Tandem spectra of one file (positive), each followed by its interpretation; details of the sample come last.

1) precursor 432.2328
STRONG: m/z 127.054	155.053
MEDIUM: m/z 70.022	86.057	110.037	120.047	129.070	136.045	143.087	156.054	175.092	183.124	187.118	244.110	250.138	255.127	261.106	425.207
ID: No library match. No confident formula. By mass alone: 127.054 C10H7+. Retention 2.3 min.

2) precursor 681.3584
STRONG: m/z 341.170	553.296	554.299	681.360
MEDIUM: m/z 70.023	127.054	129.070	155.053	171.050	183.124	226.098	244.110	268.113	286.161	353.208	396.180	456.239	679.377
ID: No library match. No confident formula. By mass alone: 127.054 C10H7+. Retention 2.4 min.

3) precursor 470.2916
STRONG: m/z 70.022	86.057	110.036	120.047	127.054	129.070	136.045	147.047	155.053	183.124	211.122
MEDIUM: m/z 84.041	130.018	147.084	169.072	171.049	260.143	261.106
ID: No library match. No confident formula. By mass alone: 127.054 C10H7+. Retention 2.4 min.

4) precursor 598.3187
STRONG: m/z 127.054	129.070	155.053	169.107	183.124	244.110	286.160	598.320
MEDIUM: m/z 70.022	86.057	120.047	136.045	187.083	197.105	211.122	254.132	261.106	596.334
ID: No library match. No confident formula. By mass alone: 127.054 C10H7+. Retention 2.4 min.

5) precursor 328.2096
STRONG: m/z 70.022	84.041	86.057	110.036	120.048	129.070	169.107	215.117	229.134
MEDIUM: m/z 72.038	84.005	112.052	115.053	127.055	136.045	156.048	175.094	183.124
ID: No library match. No confident formula. By mass alone: 127.055 C10H7+. Retention 2.4 min.

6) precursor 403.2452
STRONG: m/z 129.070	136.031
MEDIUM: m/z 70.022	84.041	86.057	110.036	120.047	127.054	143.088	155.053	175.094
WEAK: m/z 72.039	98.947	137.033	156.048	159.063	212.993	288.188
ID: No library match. No confident formula. By mass alone: 127.054 C10H7+. Retention 2.4 min.

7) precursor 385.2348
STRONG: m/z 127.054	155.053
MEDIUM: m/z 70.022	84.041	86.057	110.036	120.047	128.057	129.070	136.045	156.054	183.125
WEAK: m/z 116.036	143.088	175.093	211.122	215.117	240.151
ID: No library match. No confident formula. By mass alone: 127.054 C10H7+. Retention 2.4 min.

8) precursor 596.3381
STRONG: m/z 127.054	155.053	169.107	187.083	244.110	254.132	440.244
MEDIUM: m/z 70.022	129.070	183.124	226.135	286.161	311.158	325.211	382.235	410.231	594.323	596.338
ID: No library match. No confident formula. By mass alone: 127.054 C10H7+. Retention 2.4 min.

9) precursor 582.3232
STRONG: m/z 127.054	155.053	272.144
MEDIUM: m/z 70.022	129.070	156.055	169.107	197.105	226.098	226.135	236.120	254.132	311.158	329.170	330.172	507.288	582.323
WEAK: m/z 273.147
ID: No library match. No confident formula. By mass alone: 127.054 C10H7+. Retention 2.5 min.

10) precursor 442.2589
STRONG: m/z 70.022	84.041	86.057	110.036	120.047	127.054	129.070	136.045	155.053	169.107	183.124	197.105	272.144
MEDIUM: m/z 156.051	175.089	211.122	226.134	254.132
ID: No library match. No confident formula. By mass alone: 127.054 C10H7+. Retention 2.5 min.

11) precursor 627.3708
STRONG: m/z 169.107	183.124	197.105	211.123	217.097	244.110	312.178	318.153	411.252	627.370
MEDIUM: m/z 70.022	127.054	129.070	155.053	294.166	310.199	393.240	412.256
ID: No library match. No confident formula. By mass alone: 127.054 C10H7+. Retention 2.5 min.

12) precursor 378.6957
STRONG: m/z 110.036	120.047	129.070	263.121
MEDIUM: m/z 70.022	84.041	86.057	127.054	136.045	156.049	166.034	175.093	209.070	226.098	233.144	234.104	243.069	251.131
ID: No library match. No confident formula. By mass alone: 127.054 C10H7+. Retention 2.5 min.

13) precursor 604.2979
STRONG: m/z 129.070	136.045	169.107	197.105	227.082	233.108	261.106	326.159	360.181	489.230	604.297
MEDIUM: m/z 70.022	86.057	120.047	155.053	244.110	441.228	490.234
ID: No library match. No confident formula. Retention 2.6 min.

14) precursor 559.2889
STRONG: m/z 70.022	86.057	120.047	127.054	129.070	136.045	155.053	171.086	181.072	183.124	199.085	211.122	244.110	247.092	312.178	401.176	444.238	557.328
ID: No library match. No confident formula. By mass alone: 127.054 C10H7+. Retention 2.6 min.

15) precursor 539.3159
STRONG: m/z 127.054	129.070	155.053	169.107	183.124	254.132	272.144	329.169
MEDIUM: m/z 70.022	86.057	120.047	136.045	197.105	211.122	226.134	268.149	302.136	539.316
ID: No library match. No confident formula. By mass alone: 127.054 C10H7+. Retention 2.6 min.

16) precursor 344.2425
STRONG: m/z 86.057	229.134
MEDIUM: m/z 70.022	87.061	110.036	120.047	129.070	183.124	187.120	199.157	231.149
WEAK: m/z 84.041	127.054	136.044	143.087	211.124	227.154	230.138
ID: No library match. No confident formula. By mass alone: 127.054 C10H7+. Retention 2.6 min.

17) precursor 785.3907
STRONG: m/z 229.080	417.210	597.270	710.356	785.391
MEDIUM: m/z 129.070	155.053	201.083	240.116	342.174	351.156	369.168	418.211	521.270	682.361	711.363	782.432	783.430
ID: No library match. No confident formula. Losses from the precursor: C2H5NO2 to 710.356. Retention 2.7 min.

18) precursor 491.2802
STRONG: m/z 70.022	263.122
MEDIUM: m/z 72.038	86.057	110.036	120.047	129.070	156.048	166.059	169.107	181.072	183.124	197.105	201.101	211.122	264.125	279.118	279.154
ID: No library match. No confident formula. Retention 2.7 min.

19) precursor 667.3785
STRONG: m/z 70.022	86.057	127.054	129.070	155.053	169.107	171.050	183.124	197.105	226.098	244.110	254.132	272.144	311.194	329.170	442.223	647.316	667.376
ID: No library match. No confident formula. By mass alone: 127.054 C10H7+. Retention 2.7 min.

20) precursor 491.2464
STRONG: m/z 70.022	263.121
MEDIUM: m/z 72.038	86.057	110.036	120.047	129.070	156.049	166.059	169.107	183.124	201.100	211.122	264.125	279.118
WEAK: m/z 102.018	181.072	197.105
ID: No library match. No confident formula. By mass alone: 102.018 C3H4NO3+. Retention 2.7 min.

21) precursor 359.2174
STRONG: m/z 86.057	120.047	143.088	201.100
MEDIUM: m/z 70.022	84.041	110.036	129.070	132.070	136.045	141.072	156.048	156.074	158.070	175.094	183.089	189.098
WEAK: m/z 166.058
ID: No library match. No confident formula. Retention 2.7 min.

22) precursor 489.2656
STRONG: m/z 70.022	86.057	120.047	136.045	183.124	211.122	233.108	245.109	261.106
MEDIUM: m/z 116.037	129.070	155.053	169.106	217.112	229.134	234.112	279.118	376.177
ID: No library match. No confident formula. Retention 2.7 min.

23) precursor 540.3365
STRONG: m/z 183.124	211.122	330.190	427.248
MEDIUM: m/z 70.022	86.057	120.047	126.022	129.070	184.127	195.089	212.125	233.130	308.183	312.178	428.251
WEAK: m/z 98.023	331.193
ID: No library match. No confident formula. By mass alone: 98.023 C4H4NO2+. Retention 2.7 min.

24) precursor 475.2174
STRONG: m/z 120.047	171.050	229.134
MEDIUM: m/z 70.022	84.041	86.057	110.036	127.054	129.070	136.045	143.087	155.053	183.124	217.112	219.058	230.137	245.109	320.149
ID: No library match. No confident formula. By mass alone: 127.054 C10H7+. Retention 2.8 min.

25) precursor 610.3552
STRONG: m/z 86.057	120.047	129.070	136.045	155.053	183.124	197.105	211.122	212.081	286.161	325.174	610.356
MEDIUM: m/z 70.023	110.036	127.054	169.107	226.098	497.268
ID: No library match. No confident formula. By mass alone: 127.054 C10H7+. Retention 2.8 min.

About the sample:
Organism or sample type: Paenibacillus
MS platform: impact HD
Medium: Nutrient Broth
Material: bacterial culture extract
Time: 96 h
Treatment: coffee extract
Title: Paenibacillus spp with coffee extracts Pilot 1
